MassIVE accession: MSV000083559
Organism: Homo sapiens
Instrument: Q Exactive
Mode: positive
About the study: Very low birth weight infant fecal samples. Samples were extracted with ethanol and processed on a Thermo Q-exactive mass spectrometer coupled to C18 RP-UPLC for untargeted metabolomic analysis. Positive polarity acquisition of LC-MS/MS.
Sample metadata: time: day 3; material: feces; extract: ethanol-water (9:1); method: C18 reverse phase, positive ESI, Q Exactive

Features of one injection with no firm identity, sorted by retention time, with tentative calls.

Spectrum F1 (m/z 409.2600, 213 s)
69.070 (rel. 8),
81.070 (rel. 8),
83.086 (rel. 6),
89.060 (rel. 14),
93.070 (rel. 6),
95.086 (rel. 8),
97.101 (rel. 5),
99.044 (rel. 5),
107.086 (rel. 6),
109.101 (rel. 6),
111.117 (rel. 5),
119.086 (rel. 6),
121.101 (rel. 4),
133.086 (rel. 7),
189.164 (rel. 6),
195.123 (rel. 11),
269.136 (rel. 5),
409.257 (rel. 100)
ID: Low-mass fragments fit 121.101 C9H13+, 119.086 C9H11+, 111.117 C8H15+, 109.101 C8H13+, 107.086 C8H11+, 97.101 C7H13+, 95.086 C7H11+, 93.070 C7H9+, 89.060 C4H9O2+, 83.086 C6H11+, 81.070 C6H9+, 69.070 C5H9+. Often a marker: 89.060 (polyethylene glycol unit); isomers are possible. Formula: undetermined. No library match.

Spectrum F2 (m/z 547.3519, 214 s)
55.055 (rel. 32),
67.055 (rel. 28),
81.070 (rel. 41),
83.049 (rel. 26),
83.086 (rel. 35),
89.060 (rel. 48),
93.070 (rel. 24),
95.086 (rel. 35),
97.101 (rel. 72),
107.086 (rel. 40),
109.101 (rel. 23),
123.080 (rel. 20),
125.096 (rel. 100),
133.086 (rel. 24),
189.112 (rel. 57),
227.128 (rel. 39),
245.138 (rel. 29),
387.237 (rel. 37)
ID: Ion formula probably C28H51O10+. Another ion of the same compound would help confirm this.
Peaks: 55.055 C4H7+ | 67.055 C5H7+ | 81.070 C6H9+ | 83.049 C5H7O+ | 83.086 C6H11+ | 89.060 C4H9O2+ | 93.070 C7H9+ | 95.086 C7H11+ | 97.101 C7H13+ | 107.086 C8H11+ | 109.101 C8H13+ | 123.080 C8H11O+ | 125.096 C8H13O+ | 133.086 C6H13O3+ | 189.112 C9H17O4+ | 227.128 C12H19O4+ | 245.138 C12H21O5+ | 387.237 C20H35O7+

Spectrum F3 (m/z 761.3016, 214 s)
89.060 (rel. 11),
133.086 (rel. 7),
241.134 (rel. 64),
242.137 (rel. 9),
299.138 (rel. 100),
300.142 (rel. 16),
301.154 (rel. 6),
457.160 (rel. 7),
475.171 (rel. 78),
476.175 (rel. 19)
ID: C39H45N4O12+; most likely C39H44N4O12 as [M+H]+. No structure assigned. Class: Tetrapyrroles and derivatives.
Peaks: 89.060 C4H9O2+ | 133.086 C6H13O3+ | 241.134 C15H17N2O+ | 299.138 C17H19N2O3+ | 301.154 C17H21N2O3+ | 457.160 C23H25N2O8+ | 475.171 C23H27N2O9+
Structure candidates for C39H44N4O12 [M+H]+, most likely first: Bilirubin glucuronide, C=CC1=C(C)C(=Cc2[nH]c(Cc3[nH]c(C=C4NC(=O)C(C)=C4C=C)c(C)c3CCC(=O)O)c(CCC(=O)OC3OC(C(=O)O)C(O)C(O)C3O)c2C)NC1=O, p=0.25 | mono(glucosyluronic acid)bilirubin, C=CC1=C(C)C(=Cc2[nH]c(Cc3[nH]c(C=C4NC(=O)C(C)=C4C=C)c(C)c3CCC(=O)OC3OC(C(=O)O)C(O)C(O)C3O)c(CCC(=O)O)c2C)NC1=O, p=0.21 | C=CC1=C(C)C(=Cc2[nH]c(Cc3[nH]c(C=C4NC(=O)C(C)=C4C=C)c(C)c3CCC(=O)O)c(CCC(=O)OC3C(O)OC(C(=O)O)C(O)C3O)c2C)NC1=O, p=0.06 | none of these, p=0.48

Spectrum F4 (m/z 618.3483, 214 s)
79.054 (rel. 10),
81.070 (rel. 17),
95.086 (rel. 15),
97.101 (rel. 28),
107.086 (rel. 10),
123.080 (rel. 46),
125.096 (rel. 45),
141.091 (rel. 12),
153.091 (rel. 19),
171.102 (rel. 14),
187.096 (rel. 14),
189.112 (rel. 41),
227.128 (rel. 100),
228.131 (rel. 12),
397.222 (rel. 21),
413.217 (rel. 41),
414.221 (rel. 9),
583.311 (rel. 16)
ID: Ion formula probably C30H52NO12+. Another ion of the same compound would help confirm this.
Peaks: 79.054 C6H7+ | 81.070 C6H9+ | 95.086 C7H11+ | 97.101 C7H13+ | 107.086 C8H11+ | 123.080 C8H11O+ | 125.096 C8H13O+ | 141.091 C8H13O2+ | 153.091 C9H13O2+ | 171.102 C9H15O3+ | 187.096 C9H15O4+ | 189.112 C9H17O4+ | 227.128 C12H19O4+ | 397.222 C21H33O7+ | 413.217 C21H33O8+ | 583.311 C30H47O11+

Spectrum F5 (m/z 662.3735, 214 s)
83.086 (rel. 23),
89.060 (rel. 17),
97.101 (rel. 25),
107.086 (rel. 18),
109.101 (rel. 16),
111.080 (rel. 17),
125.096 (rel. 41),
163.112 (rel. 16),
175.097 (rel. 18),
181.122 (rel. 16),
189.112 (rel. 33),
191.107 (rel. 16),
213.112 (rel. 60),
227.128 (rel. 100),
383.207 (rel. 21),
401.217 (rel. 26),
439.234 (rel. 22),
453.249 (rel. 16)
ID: Ion formula probably C32H56NO13+.
Peaks: 83.086 C6H11+ | 89.060 C4H9O2+ | 97.101 C7H13+ | 107.086 C8H11+ | 109.101 C8H13+ | 111.080 C7H11O+ | 125.096 C8H13O+ | 163.112 C11H15O+ | 175.097 C8H15O4+ | 181.122 C11H17O2+ | 189.112 C9H17O4+ | 191.107 C12H15O2+ | 213.112 C11H17O4+ | 227.128 C12H19O4+ | 383.207 C20H31O7+ | 401.217 C20H33O8+ | 439.234 C23H35O8+ | 453.249 C24H37O8+

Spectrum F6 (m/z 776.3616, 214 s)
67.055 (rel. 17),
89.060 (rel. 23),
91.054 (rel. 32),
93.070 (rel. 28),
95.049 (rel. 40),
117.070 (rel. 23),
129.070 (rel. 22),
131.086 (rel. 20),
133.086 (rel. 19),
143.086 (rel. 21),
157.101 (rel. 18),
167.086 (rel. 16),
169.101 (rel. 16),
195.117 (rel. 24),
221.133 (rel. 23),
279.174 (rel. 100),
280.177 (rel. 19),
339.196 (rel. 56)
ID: Low-mass fragments fit 169.101 C13H13+, 157.101 C12H13+, 143.086 C11H11+, 131.086 C10H11+, 129.070 C10H9+, 117.070 C9H9+, 93.070 C7H9+, 91.054 C7H7+, 89.060 C4H9O2+, 67.055 C5H7+. Often a marker: 91.054 (benzyl or tropylium), 89.060 (polyethylene glycol unit); isomers are possible. Formula: undetermined. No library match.

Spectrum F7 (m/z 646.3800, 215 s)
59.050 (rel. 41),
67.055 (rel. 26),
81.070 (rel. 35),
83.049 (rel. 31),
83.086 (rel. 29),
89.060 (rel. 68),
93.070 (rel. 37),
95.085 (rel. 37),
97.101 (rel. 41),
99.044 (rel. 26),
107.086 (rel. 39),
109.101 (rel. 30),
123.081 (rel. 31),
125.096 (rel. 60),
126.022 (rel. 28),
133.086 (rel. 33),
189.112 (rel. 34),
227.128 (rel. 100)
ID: Ion formula probably C32H56NO12+. Another ion of the same compound would help confirm this.
Peaks: 59.050 C3H7O+ | 67.055 C5H7+ | 81.070 C6H9+ | 83.049 C5H7O+ | 83.086 C6H11+ | 89.060 C4H9O2+ | 93.070 C7H9+ | 95.085 C7H11+ | 97.101 C7H13+ | 99.044 C5H7O2+ | 107.086 C8H11+ | 109.101 C8H13+ | 123.081 C8H11O+ | 125.096 C8H13O+ | 133.086 C6H13O3+ | 189.112 C9H17O4+ | 227.128 C12H19O4+

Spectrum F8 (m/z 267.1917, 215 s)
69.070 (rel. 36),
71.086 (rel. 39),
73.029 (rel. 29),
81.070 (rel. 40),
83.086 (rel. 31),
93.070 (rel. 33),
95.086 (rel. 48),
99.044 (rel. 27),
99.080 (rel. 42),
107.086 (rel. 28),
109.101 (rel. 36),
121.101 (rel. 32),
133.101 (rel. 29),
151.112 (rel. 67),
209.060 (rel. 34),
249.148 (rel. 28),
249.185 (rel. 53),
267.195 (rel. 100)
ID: Low-mass fragments fit 83.086 C6H11+, 73.029 C3H5O2+, 71.086 C5H11+, 69.070 C5H9+. Formula: undetermined. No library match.

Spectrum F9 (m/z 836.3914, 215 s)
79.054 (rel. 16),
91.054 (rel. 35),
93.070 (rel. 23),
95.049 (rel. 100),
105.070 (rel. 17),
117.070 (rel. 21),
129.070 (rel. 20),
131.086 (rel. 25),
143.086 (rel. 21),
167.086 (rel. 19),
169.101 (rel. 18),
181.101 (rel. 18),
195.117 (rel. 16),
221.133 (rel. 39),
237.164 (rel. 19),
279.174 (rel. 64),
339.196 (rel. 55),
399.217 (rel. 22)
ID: Low-mass fragments fit 169.101 C13H13+, 143.086 C11H11+, 131.086 C10H11+, 129.070 C10H9+, 117.070 C9H9+, 105.070 C8H9+, 93.070 C7H9+, 91.054 C7H7+, 79.054 C6H7+. Often a marker: 91.054 (benzyl or tropylium); isomers are possible. Formula: undetermined. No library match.

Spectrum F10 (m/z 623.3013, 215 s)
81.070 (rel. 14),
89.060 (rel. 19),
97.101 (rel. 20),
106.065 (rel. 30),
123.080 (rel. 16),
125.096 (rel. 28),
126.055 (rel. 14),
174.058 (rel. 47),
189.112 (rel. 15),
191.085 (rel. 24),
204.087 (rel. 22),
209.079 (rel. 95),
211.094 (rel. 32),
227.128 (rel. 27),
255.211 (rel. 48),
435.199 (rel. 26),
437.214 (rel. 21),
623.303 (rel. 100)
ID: Ion formula probably C30H48NaO12+. Another ion of the same compound would help confirm this.
Peaks: 81.070 C6H9+ | 89.060 C4H9O2+ | 97.101 C7H13+ | 123.080 C8H11O+ | 125.096 C8H13O+ | 189.112 C9H17O4+ | 191.085 C15H11+ | 209.079 C9H14NaO4+ | 211.094 C9H16NaO4+ | 227.128 C12H19O4+ | 255.211 C19H27+ | 437.214 C21H34NaO8+ | 623.303 C30H48NaO12+ precursor

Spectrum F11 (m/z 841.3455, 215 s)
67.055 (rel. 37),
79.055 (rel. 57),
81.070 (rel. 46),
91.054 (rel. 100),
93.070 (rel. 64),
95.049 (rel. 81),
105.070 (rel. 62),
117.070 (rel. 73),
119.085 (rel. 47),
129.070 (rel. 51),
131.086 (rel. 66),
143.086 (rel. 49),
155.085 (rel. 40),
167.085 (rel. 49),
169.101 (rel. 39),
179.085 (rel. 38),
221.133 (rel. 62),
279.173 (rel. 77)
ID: Low-mass fragments fit 169.101 C13H13+, 155.085 C12H11+, 143.086 C11H11+, 131.086 C10H11+, 129.070 C10H9+, 119.085 C9H11+, 117.070 C9H9+, 105.070 C8H9+, 93.070 C7H9+, 91.054 C7H7+, 81.070 C6H9+, 79.055 C6H7+, 67.055 C5H7+. Often a marker: 91.054 (benzyl or tropylium); isomers are possible. Formula: undetermined. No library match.

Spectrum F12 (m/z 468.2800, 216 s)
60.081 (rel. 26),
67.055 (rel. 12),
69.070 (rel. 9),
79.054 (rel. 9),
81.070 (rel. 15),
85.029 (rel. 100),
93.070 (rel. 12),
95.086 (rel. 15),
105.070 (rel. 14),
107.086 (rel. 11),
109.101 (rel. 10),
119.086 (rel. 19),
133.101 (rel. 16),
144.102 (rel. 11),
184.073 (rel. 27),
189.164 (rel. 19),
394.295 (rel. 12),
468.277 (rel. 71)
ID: Low-mass fragments fit 133.101 C10H13+, 119.086 C9H11+, 109.101 C8H13+, 107.086 C8H11+, 105.070 C8H9+, 95.086 C7H11+, 93.070 C7H9+, 85.029 C4H5O2+, 81.070 C6H9+, 79.054 C6H7+, 69.070 C5H9+, 67.055 C5H7+, 60.081 C3H10N+. Often a marker: 85.029 (the acylcarnitine marker); isomers are possible. Tentative formulas, best first: C21H42NO10+, score 0.47. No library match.

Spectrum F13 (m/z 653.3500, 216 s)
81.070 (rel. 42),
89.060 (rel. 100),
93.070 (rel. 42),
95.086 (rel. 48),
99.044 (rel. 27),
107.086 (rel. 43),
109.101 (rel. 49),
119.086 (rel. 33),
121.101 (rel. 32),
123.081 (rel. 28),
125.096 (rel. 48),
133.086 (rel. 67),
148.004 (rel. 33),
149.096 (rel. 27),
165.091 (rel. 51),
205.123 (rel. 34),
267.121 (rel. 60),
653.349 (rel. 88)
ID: C32H54NaO12+; most likely C32H54O12 as [M+Na]+. No structure assigned. Another ion of the same compound would help confirm this.
Peaks: 81.070 C6H9+ | 89.060 C4H9O2+ | 93.070 C7H9+ | 95.086 C7H11+ | 99.044 C5H7O2+ | 107.086 C8H11+ | 109.101 C8H13+ | 119.086 C9H11+ | 121.101 C9H13+ | 123.081 C8H11O+ | 125.096 C8H13O+ | 133.086 C6H13O3+ | 149.096 C10H13O+ | 165.091 C10H13O2+ | 205.123 C13H17O2+ | 653.349 C32H54NaO12+ precursor

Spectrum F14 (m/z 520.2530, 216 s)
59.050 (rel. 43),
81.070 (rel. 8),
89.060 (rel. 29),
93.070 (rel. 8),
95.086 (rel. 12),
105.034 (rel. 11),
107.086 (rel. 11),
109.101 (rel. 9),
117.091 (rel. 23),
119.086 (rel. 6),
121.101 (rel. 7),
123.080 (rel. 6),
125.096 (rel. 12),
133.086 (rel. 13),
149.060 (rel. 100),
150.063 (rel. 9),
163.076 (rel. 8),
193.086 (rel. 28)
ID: Ion formula probably C27H38NO9+.
Peaks: 59.050 C3H7O+ | 81.070 C6H9+ | 89.060 C4H9O2+ | 93.070 C7H9+ | 95.086 C7H11+ | 105.034 C7H5O+ | 107.086 C8H11+ | 109.101 C8H13+ | 117.091 C6H13O2+ | 119.086 C9H11+ | 121.101 C9H13+ | 123.080 C8H11O+ | 125.096 C8H13O+ | 133.086 C6H13O3+ | 149.060 C9H9O2+ | 163.076 C10H11O2+ | 193.086 C11H13O3+

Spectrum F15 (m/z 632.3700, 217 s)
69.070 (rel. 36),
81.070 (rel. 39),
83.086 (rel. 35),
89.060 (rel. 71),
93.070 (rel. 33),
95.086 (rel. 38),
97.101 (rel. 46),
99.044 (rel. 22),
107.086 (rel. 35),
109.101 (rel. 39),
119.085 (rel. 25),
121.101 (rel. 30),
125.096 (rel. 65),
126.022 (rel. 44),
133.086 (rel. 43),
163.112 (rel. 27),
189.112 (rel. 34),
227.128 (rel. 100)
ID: Low-mass fragments fit 121.101 C9H13+, 119.085 C9H11+, 109.101 C8H13+, 107.086 C8H11+, 97.101 C7H13+, 95.086 C7H11+, 93.070 C7H9+, 89.060 C4H9O2+, 83.086 C6H11+, 81.070 C6H9+, 69.070 C5H9+. Often a marker: 89.060 (polyethylene glycol unit); isomers are possible. Tentative formulas, best first: C35H55NO7P+, score 0.21. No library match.

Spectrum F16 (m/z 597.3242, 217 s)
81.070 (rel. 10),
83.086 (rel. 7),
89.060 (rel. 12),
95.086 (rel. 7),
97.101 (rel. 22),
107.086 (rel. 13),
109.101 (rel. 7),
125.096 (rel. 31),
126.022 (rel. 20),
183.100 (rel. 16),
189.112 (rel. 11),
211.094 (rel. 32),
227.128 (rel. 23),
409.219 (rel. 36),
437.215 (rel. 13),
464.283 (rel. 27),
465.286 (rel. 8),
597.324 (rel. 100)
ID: Ion formula probably C29H50NaO11+.
Peaks: 81.070 C6H9+ | 83.086 C6H11+ | 89.060 C4H9O2+ | 95.086 C7H11+ | 97.101 C7H13+ | 107.086 C8H11+ | 109.101 C8H13+ | 125.096 C8H13O+ | 183.100 C8H16NaO3+ | 189.112 C9H17O4+ | 211.094 C9H16NaO4+ | 227.128 C12H19O4+ | 437.215 C21H34NaO8+ | 597.324 C29H50NaO11+ precursor

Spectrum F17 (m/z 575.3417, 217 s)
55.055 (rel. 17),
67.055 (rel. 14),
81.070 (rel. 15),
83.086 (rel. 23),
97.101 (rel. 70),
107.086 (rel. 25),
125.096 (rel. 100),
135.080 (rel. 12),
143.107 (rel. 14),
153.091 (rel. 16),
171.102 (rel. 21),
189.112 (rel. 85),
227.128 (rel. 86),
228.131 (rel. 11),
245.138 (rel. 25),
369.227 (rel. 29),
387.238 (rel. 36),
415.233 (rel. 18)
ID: Ion formula probably C29H51O11+.
Peaks: 55.055 C4H7+ | 67.055 C5H7+ | 81.070 C6H9+ | 83.086 C6H11+ | 97.101 C7H13+ | 107.086 C8H11+ | 125.096 C8H13O+ | 135.080 C9H11O+ | 143.107 C8H15O2+ | 153.091 C9H13O2+ | 171.102 C9H15O3+ | 189.112 C9H17O4+ | 227.128 C12H19O4+ | 245.138 C12H21O5+ | 369.227 C20H33O6+ | 387.238 C20H35O7+ | 415.233 C21H35O8+

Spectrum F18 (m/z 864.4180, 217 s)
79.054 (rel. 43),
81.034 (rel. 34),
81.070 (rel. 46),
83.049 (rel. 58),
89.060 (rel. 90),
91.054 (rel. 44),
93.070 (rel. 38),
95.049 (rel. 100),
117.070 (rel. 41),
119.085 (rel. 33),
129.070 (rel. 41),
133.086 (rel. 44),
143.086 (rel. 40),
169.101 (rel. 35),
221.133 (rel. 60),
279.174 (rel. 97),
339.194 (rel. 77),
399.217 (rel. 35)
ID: Low-mass fragments fit 169.101 C13H13+, 143.086 C11H11+, 129.070 C10H9+, 119.085 C9H11+, 117.070 C9H9+, 93.070 C7H9+, 91.054 C7H7+, 89.060 C4H9O2+, 81.070 C6H9+, 79.054 C6H7+. Often a marker: 91.054 (benzyl or tropylium), 89.060 (polyethylene glycol unit); isomers are possible. Formula: undetermined. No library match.

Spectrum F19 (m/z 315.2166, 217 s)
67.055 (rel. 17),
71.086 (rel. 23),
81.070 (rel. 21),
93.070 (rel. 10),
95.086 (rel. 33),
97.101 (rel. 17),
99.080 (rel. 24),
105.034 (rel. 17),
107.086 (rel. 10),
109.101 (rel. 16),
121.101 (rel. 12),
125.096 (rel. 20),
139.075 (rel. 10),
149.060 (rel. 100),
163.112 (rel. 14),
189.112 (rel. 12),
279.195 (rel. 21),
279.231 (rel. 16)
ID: C17H31O5+; most likely C17H30O5 as [M+H]+. No structure assigned.
Peaks: 67.055 C5H7+ | 71.086 C5H11+ | 81.070 C6H9+ | 93.070 C7H9+ | 95.086 C7H11+ | 97.101 C7H13+ | 99.080 C6H11O+ | 105.034 C7H5O+ | 107.086 C8H11+ | 109.101 C8H13+ | 121.101 C9H13+ | 125.096 C8H13O+ | 139.075 C8H11O2+ | 149.060 C9H9O2+ | 163.112 C11H15O+ | 189.112 C9H17O4+ | 279.195 C17H27O3+

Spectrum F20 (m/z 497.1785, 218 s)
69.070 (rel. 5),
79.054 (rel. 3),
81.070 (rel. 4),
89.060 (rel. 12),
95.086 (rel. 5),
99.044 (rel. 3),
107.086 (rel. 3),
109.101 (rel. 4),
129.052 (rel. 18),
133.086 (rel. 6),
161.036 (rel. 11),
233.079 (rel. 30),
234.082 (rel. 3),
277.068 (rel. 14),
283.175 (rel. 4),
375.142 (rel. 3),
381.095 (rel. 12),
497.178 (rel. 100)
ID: C25H30NaO9+; most likely C25H30O9 as [M+Na]+. No structure assigned. A better scan would help confirm this.
Peaks: 69.070 C5H9+ | 79.054 C6H7+ | 81.070 C6H9+ | 89.060 C4H9O2+ | 95.086 C7H11+ | 99.044 C5H7O2+ | 107.086 C8H11+ | 109.101 C8H13+ | 129.052 C4H10NaO3+ | 133.086 C6H13O3+ | 233.079 C11H14NaO4+ | 277.068 C12H14NaO6+ | 381.095 C19H18NaO7+ | 497.178 C25H30NaO9+ precursor

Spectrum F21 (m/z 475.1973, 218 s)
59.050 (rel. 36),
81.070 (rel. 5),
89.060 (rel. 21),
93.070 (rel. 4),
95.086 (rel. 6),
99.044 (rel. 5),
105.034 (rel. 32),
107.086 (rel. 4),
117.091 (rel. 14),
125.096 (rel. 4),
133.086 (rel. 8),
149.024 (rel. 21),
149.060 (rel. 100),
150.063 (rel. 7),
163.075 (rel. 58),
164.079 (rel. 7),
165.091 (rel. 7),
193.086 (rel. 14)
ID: [M+H]+ of C25H30O9; a weak lead is O=C(OCCOCCOCCOCCOCCOC(=O)c1ccccc1)C(=O)c1ccccc1 or something close to it.
Peaks: 59.050 C3H7O+ | 81.070 C6H9+ | 89.060 C4H9O2+ | 93.070 C7H9+ | 95.086 C7H11+ | 99.044 C5H7O2+ | 105.034 C7H5O+ | 107.086 C8H11+ | 117.091 C6H13O2+ | 125.096 C8H13O+ | 133.086 C6H13O3+ | 149.024 C8H5O3+ | 149.060 C9H9O2+ | 163.075 C10H11O2+ | 165.091 C10H13O2+ | 193.086 C11H13O3+
Structure candidates for C25H30O9 [M+H]+, most likely first: O=C(OCCOCCOCCOCCOCCOC(=O)c1ccccc1)C(=O)c1ccccc1, p=0.16 | none of these, p=0.84

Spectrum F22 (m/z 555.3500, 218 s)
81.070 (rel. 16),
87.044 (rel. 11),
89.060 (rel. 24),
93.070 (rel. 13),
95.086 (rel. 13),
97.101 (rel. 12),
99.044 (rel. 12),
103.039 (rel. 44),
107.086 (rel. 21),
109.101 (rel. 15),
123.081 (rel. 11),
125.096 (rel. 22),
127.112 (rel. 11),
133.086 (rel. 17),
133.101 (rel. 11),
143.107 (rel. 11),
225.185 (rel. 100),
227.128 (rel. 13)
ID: Ion formula probably C26H47N6O7+. This spectrum alone may not be enough to confirm it.
Peaks: 81.070 C6H9+ | 87.044 C4H7O2+ | 93.070 C7H9+ | 95.086 C7H11+ | 97.101 C7H13+ | 99.044 C5H7O2+ | 103.039 C4H7O3+ | 107.086 C8H11+ | 109.101 C8H13+ | 123.081 C8H11O+ | 125.096 C8H13O+ | 127.112 C8H15O+ | 133.101 C10H13+ | 143.107 C8H15O2+ | 225.185 C14H25O2+

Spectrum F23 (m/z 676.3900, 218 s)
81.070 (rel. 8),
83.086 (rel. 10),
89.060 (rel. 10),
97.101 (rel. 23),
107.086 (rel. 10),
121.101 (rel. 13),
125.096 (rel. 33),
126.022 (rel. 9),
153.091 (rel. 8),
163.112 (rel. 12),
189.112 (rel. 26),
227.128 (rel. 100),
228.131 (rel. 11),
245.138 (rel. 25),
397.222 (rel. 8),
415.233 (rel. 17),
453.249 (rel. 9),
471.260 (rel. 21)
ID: Low-mass fragments fit 121.101 C9H13+, 107.086 C8H11+, 97.101 C7H13+, 89.060 C4H9O2+, 83.086 C6H11+, 81.070 C6H9+. Tentative formulas, best first: C33H58NO13+, score 0.29. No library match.

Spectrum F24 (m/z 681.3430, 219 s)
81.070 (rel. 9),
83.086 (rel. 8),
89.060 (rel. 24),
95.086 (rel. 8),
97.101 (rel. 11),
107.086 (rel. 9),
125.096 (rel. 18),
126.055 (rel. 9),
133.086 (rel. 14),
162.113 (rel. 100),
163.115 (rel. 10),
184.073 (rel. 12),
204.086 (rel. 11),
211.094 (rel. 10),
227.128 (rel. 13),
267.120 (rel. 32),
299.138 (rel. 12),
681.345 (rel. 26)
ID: Low-mass fragments fit 107.086 C8H11+, 97.101 C7H13+, 95.086 C7H11+, 89.060 C4H9O2+, 83.086 C6H11+, 81.070 C6H9+. Often a marker: 89.060 (polyethylene glycol unit); isomers are possible. Formula: undetermined. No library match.

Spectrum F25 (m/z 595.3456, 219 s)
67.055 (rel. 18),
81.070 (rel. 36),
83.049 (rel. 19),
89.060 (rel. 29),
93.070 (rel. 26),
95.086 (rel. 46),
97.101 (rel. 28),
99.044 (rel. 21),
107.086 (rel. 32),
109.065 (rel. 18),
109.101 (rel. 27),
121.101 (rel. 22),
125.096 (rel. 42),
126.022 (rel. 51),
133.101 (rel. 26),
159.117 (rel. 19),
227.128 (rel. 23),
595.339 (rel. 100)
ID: Low-mass fragments fit 159.117 C12H15+, 133.101 C10H13+, 121.101 C9H13+, 109.101 C8H13+, 107.086 C8H11+, 97.101 C7H13+, 95.086 C7H11+, 93.070 C7H9+, 89.060 C4H9O2+, 81.070 C6H9+, 67.055 C5H7+. Often a marker: 89.060 (polyethylene glycol unit); isomers are possible. Formula: undetermined. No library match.
